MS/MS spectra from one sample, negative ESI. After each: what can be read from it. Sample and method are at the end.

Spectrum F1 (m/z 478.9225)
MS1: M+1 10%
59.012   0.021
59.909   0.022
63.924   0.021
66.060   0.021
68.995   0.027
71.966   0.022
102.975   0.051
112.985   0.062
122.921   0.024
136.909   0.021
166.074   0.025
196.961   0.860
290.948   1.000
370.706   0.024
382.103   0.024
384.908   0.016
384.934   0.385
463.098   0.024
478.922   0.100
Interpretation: Likely inorganic or metal-containing ion. (p = 0.80). Retention time: 1.7 min. CE 35.

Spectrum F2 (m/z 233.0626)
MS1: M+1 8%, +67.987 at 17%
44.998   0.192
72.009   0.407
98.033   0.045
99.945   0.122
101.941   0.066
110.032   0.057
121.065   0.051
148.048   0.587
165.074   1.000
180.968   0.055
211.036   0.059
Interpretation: Unassigned. Retention time: 4.2 min. CE 35.

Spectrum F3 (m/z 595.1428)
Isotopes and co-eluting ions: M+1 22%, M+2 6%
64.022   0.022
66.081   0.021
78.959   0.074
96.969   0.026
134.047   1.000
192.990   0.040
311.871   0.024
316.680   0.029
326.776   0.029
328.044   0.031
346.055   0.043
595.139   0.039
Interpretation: [M-H]- of C20H25N10O10P; a weak lead is Nc1ncnc2c1ncn2C1OC(COP(=O)(O)OC2C(CO)OC(n3cnc4c(N)ncnc43)C2O)C(O)C1O or something close to it. Likely class: Purine nucleotides. (p = 0.53). Retention time: 5.3 min. CE 35.
Chance of each structure for C20H25N10O10P [M-H]-: Nc1ncnc2c1ncn2C1OC(COP(=O)(O)OC2C(CO)OC(n3cnc4c(N)ncnc43)C2O)C(O)C1O 0.41; Nc1ncnc2c1ncn2C1OC(COP(=O)(O)OCC2OC(n3cnc4c(N)ncnc43)C(O)C2O)C(O)C1O 0.09; Nc1ncnc2c1ncn2C1OC(COP(=O)(O)OC2C(O)C(CO)OC2n2cnc3c(N)ncnc32)C(O)C1O 0.08; COC1OC(n2cnc3c(N)ncnc32)C(O)C1OP(=O)(O)OCC1OC(n2cnc3c(N)ncnc32)C(O)C1O 0.06; other 0.36
Assigned peaks: 595.139 precursor; 192.990 C5H6O6P-; 134.047 C5H4N5-; 78.959 O3P-

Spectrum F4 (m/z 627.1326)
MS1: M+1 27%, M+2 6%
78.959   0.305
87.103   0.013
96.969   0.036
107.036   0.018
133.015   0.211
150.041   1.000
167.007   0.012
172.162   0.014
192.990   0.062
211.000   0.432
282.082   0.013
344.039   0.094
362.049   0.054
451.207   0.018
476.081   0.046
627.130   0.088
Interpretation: [M-H]- of C20H25N10O12P; a weak lead is Nc1nc2c(ncn2C2OC(COP(=O)(O)OC3C(CO)OC(n4cnc5c(=O)[nH]c(N)nc54)C3O)C(O)C2O)c(=O)[nH]1 or something close to it. (p = 0.52). Retention time: 5.3 min. CE 35.
Chance of each structure for C20H25N10O12P [M-H]-: Nc1nc2c(ncn2C2OC(COP(=O)(O)OC3C(CO)OC(n4cnc5c(=O)[nH]c(N)nc54)C3O)C(O)C2O)c(=O)[nH]1 0.24; Nc1nc2c(ncn2C2OC(COP(=O)(O)OC3C(O)C(CO)OC3n3cnc4c(=O)[nH]c(N)nc43)C(O)C2O)c(=O)[nH]1 0.05; Nc1nc2c(ncn2C2OC(COP(=O)(O)OCC3OC(n4cnc5c(=O)[nH]c(N)nc54)C(O)C3O)C(O)C2O)c(=O)[nH]1 0.05; other 0.66
Assigned peaks: 627.130 precursor; 211.000 C5H8O7P-; 192.990 C5H6O6P-; 150.041 C5H4N5O-; 78.959 O3P-

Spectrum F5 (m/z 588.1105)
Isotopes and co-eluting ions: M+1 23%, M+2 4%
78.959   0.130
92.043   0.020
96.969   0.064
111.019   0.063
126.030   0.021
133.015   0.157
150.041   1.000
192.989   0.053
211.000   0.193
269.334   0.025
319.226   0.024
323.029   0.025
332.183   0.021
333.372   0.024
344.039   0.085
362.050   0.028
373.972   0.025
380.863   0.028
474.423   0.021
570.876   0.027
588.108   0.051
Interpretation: Likely formula C19H24N7O13P ([M-H]-, ion C19H23N7O13P-). Likely class: Purine nucleotides. (p = 0.78). Retention time: 5.4 min. CE 35.
Chance of each structure for C19H24N7O13P [M-H]-: Nc1nc2c(ncn2C2OC(CO)C(OP(=O)(O)OCC3OC(n4ccc(=O)[nH]c4=O)C(O)C3O)C2O)c(=O)[nH]1 0.30; Nc1nc2c(ncn2C2OC(COP(=O)(O)OC3C(CO)OC(n4ccc(=O)[nH]c4=O)C3O)C(O)C2O)c(=O)[nH]1 0.09; N=c1nc(O)c2ncn(C3OC(COP(=O)(O)OC4C(O)C(CO)OC4n4ccc(O)nc4=O)C(O)C3O)c2[nH]1 0.07; other 0.54
Assigned peaks: 588.108 precursor; 211.000 C5H8O7P-; 192.989 C5H6O6P-; 150.041 C5H4N5O-; 111.019 C4H3N2O2-; 96.969 H2O4P-; 78.959 O3P-

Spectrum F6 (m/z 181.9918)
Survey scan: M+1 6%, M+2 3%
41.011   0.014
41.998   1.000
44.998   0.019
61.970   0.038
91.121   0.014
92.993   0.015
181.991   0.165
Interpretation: [M-H]- of C7H5NO3S, probably Saccharin, O=C1NS(=O)(=O)c2ccccc21. (p = 0.77). Retention time: 6.0 min. CE 35.
Chance of each structure for C7H5NO3S [M-H]-: Saccharin, O=C1NS(=O)(=O)c2ccccc21 0.77; O=C1NS(=O)Oc2ccccc21 0.06; other 0.17
Assigned peaks: 181.991 precursor; 41.998 CNO- cyanate

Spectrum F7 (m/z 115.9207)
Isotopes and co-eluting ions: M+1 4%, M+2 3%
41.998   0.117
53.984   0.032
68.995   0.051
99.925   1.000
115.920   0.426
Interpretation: Likely inorganic or metal-containing ion. (p = 0.65). Retention time: 7.0 min. CE 35.

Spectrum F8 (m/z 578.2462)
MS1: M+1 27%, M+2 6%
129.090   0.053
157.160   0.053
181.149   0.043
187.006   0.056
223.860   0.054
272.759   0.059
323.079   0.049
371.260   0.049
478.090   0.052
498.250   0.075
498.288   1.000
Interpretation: Ion formula probably C26H44NO9S2-. (p = 0.73). Retention time: 7.3 min. CE 35.
Assigned peaks: 498.288 C26H44NO6S- (loss of SO3); 498.250 C25H40NO7S- (loss of CH4O2S); 371.260 C21H39O3S-; 323.079 C12H19O8S-; 187.006 C7H7O4S-

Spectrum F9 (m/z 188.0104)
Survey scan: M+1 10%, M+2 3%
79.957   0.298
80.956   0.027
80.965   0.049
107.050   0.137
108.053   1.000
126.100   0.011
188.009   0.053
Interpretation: The ion is C7H7O4S-. What was isolated is the M+1 isotope of that ion. Retention time: 7.3 min. CE 35.

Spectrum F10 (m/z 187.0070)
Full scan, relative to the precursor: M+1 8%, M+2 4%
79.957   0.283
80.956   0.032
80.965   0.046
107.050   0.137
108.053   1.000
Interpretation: The ion is C7H7O4S-. Much of the strong signal is not assigned to this ion. Retention time: 7.3 min. CE 35.

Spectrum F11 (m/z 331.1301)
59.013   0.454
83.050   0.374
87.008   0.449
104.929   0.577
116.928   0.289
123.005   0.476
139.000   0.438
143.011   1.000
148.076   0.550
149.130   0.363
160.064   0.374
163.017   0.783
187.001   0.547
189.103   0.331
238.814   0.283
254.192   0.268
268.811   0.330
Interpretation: Ion formula probably C17H19N2O5-. A better scan would help confirm this. The spectrum may be mixed. Retention time: 7.4 min. CE 35.

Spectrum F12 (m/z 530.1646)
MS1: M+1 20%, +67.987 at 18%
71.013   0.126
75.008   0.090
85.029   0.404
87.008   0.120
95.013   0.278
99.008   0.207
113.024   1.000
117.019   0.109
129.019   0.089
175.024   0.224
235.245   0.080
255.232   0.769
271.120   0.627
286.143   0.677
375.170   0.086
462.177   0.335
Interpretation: Ion formula probably C24H29NNaO11-. Another ion of the same compound would help confirm this. (p = 0.58). Retention time: 7.6 min. CE 35.
Assigned peaks: 286.143 C17H20NO3-; 271.120 C16H17NO3-•; 175.024 C6H7O6-; 129.019 C5H5O4-; 117.019 C4H5O4-; 113.024 C5H5O3-; 99.008 C4H3O3-; 95.013 C5H3O2-; 87.008 C3H3O3-; 85.029 C4H5O2-; 75.008 C2H3O3-; 71.013 C3H3O2-

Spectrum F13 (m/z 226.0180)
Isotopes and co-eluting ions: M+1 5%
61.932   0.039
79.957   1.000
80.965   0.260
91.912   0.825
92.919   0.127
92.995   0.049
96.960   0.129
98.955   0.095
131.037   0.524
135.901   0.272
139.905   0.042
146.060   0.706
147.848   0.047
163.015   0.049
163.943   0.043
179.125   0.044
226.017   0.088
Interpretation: Likely calcium adduct ion: CaC11H8NO2-. (p = 0.77). Retention time: 7.8 min. CE 35.

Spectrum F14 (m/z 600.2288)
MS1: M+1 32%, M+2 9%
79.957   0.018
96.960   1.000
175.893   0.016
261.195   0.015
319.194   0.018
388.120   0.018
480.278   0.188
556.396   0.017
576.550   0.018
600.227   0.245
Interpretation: Ion formula probably C26H43NNaO9S2-. Another ion of the same compound would help confirm this. (p = 0.72). Retention time: 7.8 min. CE 35.
Assigned peaks: 600.227 precursor; 96.960 HO4S-

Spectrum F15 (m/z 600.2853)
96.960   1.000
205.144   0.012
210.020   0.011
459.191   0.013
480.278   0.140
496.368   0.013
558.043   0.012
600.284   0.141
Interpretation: Tentative formulas, best first: C29H46NO10S- (score 0.17, explains 83%). The spectrum may be mixed. Retention time: 7.8 min. CE 35.

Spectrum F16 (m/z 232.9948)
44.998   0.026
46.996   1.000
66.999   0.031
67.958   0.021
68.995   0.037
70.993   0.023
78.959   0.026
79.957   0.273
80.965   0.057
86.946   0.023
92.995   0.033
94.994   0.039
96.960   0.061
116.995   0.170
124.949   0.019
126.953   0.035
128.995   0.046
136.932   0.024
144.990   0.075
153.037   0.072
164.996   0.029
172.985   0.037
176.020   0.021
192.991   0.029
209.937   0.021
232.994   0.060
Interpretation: Tentative formulas, best first: C8H9O4S2- (score 0.67, explains 50%). If right, neutral C8H10O4S2, [M-H]-. Assuming C8H9O4S2-: fragments: 153.037 C8H9OS-, 96.960 HO4S-, 80.965 HO3S-, 46.996 CH3S-. The spectrum may be mixed. Retention time: 7.9 min. CE 35.

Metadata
Organism or sample type: Homo sapiens
Acquired on: Thermo Orbitrap Fusion Lumos Tribrid
Preparation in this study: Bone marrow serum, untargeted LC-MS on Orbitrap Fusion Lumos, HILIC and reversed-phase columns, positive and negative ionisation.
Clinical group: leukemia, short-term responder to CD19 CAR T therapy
Method: reversed-phase negative
Material: bone marrow serum
Treatment: CD19 CAR T cell therapy
Time: day 28 after CAR T infusion
Data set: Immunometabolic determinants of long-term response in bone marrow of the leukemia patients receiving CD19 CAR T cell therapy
